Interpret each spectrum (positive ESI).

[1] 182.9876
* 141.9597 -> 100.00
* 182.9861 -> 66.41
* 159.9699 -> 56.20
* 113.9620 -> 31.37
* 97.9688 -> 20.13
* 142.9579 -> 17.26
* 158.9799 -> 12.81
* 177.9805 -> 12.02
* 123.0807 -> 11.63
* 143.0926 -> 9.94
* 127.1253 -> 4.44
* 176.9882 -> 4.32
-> Reads as inorganic or metal-containing ion. RT = 1.8 min

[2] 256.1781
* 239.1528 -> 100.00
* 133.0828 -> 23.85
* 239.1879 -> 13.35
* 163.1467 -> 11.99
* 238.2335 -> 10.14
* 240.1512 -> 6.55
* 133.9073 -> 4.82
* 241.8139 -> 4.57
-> Tentative composition C10H26NO6+. A better scan would help confirm this. RT = 1.8 min

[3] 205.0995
* 188.0710 -> 100.00 <C11H10NO2+ (loss of NH3)>
* 146.0604 -> 19.35 <C9H8NO+ (loss of C2H5NO)>
* 205.0958 -> 18.30 <precursor>
* 188.1284 -> 8.20
* 189.0752 -> 7.66
* 118.0636 -> 4.75 <C8H8N+ from *c1c[nH]c2ccccc12>
* 159.0905 -> 4.63 <C10H11N2+ tryptophan immonium>
* 132.0822 -> 4.49 <C9H10N+ from *Cc1c[nH]c2ccccc12>
* 147.0634 -> 4.02
* 160.0732 -> 2.94
* 76.0749 -> 2.70
* 170.0632 -> 2.04
-> [M+H]+ of C11H12N2O2, probably Tryptophan, NC(Cc1c[nH]c2ccccc12)C(=O)O. Class: Indoles and derivatives. RT = 1.2 min.
Candidates for C11H12N2O2 [M+H]+, with the chance of each: Tryptophan, NC(Cc1c[nH]c2ccccc12)C(=O)O (0.82) | other (0.18)

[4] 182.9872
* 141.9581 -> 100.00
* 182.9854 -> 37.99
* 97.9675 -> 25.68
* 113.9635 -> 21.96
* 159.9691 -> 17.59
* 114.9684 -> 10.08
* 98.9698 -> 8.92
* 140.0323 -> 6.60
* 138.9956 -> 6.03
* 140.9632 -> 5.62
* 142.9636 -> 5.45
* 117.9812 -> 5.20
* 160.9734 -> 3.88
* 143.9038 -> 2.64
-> Reads as inorganic or metal-containing ion. RT = 1.4 min

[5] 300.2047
* 283.1772 -> 100.00 <C12H27O7+ (loss of NH3)>
* 284.1788 -> 19.04
* 177.1137 -> 14.27
* 133.0862 -> 12.12 <C6H13O3+>
* 239.1458 -> 8.14 <C10H23O6+ (loss of C2H7NO)>
* 285.1815 -> 7.78
* 89.0594 -> 6.61 <C4H9O2+>
* 257.2465 -> 6.06
* 195.1277 -> 4.18
* 109.1019 -> 3.83
* 266.1704 -> 3.52
* 175.0921 -> 3.48
* 257.2702 -> 3.13
* 87.0462 -> 3.09
* 258.2500 -> 3.09
* 236.9066 -> 2.85
* 236.1612 -> 2.70
* 283.2706 -> 2.70
-> Tentative composition C12H30NO7+. Another ion of the same compound would help confirm this. RT = 2.0 min

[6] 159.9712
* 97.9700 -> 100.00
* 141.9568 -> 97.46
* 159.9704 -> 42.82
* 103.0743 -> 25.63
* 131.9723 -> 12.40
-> Reads as inorganic or metal-containing ion. RT = 1.2 min

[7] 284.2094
* 239.1490 -> 100.00 <C10H23O6+ (loss of C2H7N)>
* 284.2076 -> 33.81 <precursor>
* 240.1508 -> 14.94
* 253.1281 -> 9.01
* 134.0901 -> 8.69
* 187.1814 -> 7.21
* 239.1170 -> 5.86
* 213.0438 -> 5.80
* 115.0871 -> 5.67
* 167.0839 -> 5.09
* 183.2106 -> 4.90
* 267.1772 -> 4.64 <C12H27O6+ (loss of NH3)>
* 228.1119 -> 4.25
* 240.1917 -> 3.74
* 267.2639 -> 3.03
* 266.1586 -> 2.70
* 241.8615 -> 2.25
-> Ion C12H30NO6+, likely [M+NH4]+ of C12H26O6; structure open. A better scan would help confirm this. RT = 1.9 min.
Candidates for C12H26O6 [M+NH4]+, with the chance of each: 3,6,9,12,15-Pentaoxaheptadecan-1-ol, CCOCCOCCOCCOCCOCCO (0.44) | other (0.56)

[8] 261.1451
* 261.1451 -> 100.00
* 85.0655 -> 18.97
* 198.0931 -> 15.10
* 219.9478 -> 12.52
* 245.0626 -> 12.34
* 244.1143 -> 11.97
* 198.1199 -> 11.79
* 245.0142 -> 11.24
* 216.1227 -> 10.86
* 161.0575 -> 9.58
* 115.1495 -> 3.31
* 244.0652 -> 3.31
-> Ion formula C11H21N2O5+; adduct and structure open. A better scan would help confirm this. RT = 1.6 min

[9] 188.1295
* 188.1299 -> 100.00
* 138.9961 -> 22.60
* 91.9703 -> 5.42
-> Tentative composition C9H18NO3+. A better scan would help confirm this. RT = 1.0 min

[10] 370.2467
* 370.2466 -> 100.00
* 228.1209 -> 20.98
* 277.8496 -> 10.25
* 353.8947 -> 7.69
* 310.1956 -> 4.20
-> Tentative composition C16H36NO8+. A better scan would help confirm this. RT = 1.9 min

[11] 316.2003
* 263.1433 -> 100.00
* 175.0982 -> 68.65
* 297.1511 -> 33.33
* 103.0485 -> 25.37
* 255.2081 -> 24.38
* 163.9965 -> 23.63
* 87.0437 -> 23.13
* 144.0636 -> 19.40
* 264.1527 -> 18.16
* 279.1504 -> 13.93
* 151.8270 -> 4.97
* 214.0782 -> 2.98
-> Low-mass fragments fit 103.0485 C3H7N2O2+, 87.0437 C4H7O2+. No formula scored well. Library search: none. RT = 2.0 min

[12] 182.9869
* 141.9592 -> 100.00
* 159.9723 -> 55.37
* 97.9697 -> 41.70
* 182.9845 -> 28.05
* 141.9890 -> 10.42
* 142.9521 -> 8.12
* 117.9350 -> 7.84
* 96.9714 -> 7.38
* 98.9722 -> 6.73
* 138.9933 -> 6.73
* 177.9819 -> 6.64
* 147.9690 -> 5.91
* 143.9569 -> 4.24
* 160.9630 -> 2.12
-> Reads as inorganic or metal-containing ion. RT = 0.8 min

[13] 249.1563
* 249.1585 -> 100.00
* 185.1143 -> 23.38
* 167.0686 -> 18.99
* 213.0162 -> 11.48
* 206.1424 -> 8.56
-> Tentative composition C12H22N2NaO2+. Another ion of the same compound would help confirm this. RT = 1.3 min

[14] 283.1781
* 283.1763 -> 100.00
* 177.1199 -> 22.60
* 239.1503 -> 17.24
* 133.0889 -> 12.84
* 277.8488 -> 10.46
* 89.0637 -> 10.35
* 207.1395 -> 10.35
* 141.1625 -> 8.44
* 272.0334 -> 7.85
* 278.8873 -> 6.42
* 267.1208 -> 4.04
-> Ion formula C12H27O7+; adduct and structure open. A better scan would help confirm this. RT = 2.1 min

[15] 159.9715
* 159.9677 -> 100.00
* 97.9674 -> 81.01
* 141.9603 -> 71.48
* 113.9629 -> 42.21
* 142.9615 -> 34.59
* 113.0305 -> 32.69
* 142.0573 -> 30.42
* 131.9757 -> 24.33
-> Reads as inorganic or metal-containing ion. RT = 1.6 min

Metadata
Source: Homo sapiens
MS platform: maXis
Preparation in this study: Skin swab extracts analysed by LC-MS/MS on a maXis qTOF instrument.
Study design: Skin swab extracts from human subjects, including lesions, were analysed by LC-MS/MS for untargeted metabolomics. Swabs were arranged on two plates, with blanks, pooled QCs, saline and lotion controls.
Material: skin swab extract
Study: skin swabs
